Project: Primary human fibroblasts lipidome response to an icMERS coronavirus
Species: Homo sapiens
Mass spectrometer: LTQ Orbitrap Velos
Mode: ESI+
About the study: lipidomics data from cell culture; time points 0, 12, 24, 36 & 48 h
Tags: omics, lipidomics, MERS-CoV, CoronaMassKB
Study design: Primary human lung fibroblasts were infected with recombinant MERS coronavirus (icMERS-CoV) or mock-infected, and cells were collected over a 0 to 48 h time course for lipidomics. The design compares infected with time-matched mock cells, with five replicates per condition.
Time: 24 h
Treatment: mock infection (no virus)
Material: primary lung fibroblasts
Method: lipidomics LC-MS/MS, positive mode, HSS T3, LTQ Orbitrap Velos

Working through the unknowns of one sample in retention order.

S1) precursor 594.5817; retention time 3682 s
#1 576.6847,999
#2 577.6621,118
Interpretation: Best ion formula, uncertain: C38H76NO3+. Some main peaks are unassigned, so the spectrum may be mixed.

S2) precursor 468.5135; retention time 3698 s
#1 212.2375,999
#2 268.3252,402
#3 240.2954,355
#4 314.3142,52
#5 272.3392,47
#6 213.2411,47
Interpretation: Best ion formula, uncertain: C31H66NO+.
Peaks:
- 212.2375 C14H30N+

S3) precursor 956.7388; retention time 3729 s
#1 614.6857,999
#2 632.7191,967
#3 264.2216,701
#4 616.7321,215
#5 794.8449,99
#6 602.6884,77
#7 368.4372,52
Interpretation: Best ion formula, uncertain: C54H102NO12+.

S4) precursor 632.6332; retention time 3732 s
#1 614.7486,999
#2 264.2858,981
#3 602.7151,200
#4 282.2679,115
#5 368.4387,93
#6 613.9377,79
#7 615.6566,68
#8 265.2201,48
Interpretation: Ion formula C42H82NO2+; adduct and structure open. A better scan would help confirm this. Some main peaks are unassigned, so the spectrum may be mixed.

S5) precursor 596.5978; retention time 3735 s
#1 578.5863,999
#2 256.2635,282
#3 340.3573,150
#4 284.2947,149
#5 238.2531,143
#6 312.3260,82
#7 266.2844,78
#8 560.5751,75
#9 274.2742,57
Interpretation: Probably Cer 38:0;O2, C38H77NO3, as [M+H]+.
Peaks:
- 238.2531 C16H32N+
- 256.2635 C16H34NO+
- 266.2844 C18H36N+
- 274.2742 C16H36NO2+
- 284.2947 C18H38NO+
- 312.3260 C20H42NO+
- 340.3573 C22H46NO+
- 560.5751 C38H74NO+ loss of 2 H2O
- 578.5863 C38H76NO2+ loss of H2O

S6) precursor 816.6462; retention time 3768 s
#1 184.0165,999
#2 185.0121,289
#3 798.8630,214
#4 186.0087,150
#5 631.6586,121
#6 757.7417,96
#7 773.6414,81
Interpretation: Best ion formula, uncertain: C46H91NO8P+.
Peaks:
- 184.0165 C7H7NO3P+
- 773.6414 C45H90O7P+ loss of HNCO

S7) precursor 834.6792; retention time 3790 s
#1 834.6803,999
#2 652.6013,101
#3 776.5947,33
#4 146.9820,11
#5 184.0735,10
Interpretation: Probably HexCer 42:1;O2, C48H93NO8, as [M+Na]+. This ion alone may not settle the call.
Peaks:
- 652.6013 C42H79NNaO2+
- 834.6803 C48H93NNaO8+ (precursor)

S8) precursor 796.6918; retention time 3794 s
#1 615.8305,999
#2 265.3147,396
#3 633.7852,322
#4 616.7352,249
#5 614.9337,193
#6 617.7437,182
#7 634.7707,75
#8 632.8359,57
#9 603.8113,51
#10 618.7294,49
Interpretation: Best ion formula, uncertain: C48H92NO7+. The selected precursor is its M+2 isotope peak.
